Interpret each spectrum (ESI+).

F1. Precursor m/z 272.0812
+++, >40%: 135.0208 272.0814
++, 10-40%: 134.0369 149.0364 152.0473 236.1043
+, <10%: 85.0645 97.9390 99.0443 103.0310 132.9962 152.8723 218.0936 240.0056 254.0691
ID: Neutral losses: HCl to 236.1043. Fragments with one fitting formula: 99.0443 C5H7O2+. Ranked ion formulas (unconfirmed): C8H20NO5P2+, score 0.10. Retention time: 9.6 min.

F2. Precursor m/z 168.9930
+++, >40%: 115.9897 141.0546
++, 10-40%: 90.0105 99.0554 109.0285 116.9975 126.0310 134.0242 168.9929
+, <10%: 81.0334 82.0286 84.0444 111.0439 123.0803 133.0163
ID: Ion formula C5H6NaO3S+; adduct and structure open. Another ion of the same compound would help confirm this. Some main peaks are unassigned, so the spectrum may be mixed. Retention time: 9.7 min.

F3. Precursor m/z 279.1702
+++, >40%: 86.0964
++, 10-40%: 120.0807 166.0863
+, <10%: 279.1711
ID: Assigned ions: 166.0863 C9H12NO2+, 120.0807 C8H10N+, 86.0964 C5H12N+. Likely H-Leu-Phe-OH, CC(C)CC(N)C(=O)NC(Cc1ccccc1)C(=O)O or a close isomer (C15H22N2O3, [M+H]+). Class: Carboxylic acids and derivatives. Estimated probability 0.75. Retention time: 9.8 min.
Candidates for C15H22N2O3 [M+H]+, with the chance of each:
- H-Leu-Phe-OH, CC(C)CC(N)C(=O)NC(Cc1ccccc1)C(=O)O (0.42)
- H-Ile-Phe, CCC(C)C(N)C(=O)NC(Cc1ccccc1)C(=O)O (0.06)
- other (0.52)

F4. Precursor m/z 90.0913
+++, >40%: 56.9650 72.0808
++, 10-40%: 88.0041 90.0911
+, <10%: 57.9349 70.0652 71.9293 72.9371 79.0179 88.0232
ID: Neutral losses: H2O to 72.0808. Ion formula C4H12NO+; adduct and structure open. Some main peaks are unassigned, so the spectrum may be mixed. Retention time: 9.6 min.

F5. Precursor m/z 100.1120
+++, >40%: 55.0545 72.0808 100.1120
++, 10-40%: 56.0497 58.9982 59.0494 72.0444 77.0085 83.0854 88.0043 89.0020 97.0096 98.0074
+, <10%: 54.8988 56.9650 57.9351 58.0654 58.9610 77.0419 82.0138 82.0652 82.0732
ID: Neutral losses: NH3 to 83.0854, C2H4 to 72.0808, C3H6 to 58.0654, C2H7N to 55.0545. Fragment formulas: 72.0808 C4H10N+, 56.0497 C3H6N+, 55.0545 C4H7+. C6H14N+; most likely C6H13N as [M+H]+. No structure assigned. Retention time: 9.7 min.

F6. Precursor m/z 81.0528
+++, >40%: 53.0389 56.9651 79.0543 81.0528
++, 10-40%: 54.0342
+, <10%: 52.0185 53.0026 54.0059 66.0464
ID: No confident match or formula. Retention time: 9.7 min.

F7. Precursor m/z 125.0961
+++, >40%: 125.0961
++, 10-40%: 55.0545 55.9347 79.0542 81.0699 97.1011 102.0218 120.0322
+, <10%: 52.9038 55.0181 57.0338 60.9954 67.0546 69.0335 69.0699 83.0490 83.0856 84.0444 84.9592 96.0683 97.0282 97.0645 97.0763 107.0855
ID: Neutral losses: H2O to 107.0855, CO to 97.1011, C3H6 to 83.0490, C2H6O to 79.0542. Fragments: 81.0699 C6H9+, 55.0545 C4H7+. Ion formula C8H13O+; adduct and structure open. Estimated probability 1.00. Retention time: 9.8 min.

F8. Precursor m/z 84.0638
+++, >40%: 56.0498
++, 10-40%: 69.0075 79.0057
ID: C4H7N2+; most likely C4H6N2 as [M+H]+. No structure assigned. What was isolated is the M+1 isotope of that ion. Estimated probability 0.90. Retention time: 9.7 min.

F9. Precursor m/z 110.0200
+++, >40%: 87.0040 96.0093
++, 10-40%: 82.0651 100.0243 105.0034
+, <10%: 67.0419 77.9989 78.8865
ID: Reads as magnesium adduct ion (MgC2H4N3O+). This scan alone may not settle the call. Estimated probability 0.90. Retention time: 9.7 min.

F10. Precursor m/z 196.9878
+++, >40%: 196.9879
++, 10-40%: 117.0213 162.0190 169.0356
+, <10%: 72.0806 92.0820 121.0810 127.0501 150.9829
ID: Neutral losses: CH2O2 to 150.9829, HPO3 to 117.0213. Retention time: 9.6 min.

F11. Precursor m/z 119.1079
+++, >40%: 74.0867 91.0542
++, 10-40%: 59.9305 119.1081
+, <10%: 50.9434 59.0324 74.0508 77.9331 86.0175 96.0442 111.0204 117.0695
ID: Neutral losses: CH3NO to 74.0867. Retention time: 9.8 min.

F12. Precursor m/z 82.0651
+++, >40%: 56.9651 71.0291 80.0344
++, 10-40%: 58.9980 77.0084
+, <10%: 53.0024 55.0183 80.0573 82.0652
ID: Ion formula C5H8N+; adduct and structure open. Another ion of the same compound would help confirm this. Some main peaks are unassigned, so the spectrum may be mixed. Retention time: 9.7 min.

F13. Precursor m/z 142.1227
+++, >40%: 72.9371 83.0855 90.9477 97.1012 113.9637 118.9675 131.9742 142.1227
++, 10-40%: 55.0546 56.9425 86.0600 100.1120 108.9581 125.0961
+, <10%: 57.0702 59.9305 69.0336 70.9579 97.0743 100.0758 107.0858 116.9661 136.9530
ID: Neutral losses: NH3 to 125.0961, C2H2O to 100.1120, CH3NO to 97.1012, C4H8 to 86.0600. Fragment formulas: 125.0961 C8H13O+, 97.1012 C7H13+, 83.0855 C6H11+. Ion formula probably C8H16NO+. Some main peaks are unassigned, so the spectrum may be mixed. Retention time: 9.7 min.

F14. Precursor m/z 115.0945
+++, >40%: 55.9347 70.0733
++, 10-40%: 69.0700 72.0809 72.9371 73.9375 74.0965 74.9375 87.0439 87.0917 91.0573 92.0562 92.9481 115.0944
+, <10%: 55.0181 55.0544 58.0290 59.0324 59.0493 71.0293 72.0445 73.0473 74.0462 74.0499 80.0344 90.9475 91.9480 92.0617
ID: Neutral losses: CH3NO to 70.0733. Ion formula C6H12NO+; adduct and structure open. What was isolated is the M+1 isotope of that ion. Retention time: 9.8 min.

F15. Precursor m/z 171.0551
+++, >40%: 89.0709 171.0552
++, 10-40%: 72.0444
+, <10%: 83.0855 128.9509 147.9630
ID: Ion formula C10H7N2O+; adduct and structure open. Another ion of the same compound would help confirm this. Retention time: 9.7 min.

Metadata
Organism: Homo sapiens
Method: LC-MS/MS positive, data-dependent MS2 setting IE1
Material: plasma
Dataset: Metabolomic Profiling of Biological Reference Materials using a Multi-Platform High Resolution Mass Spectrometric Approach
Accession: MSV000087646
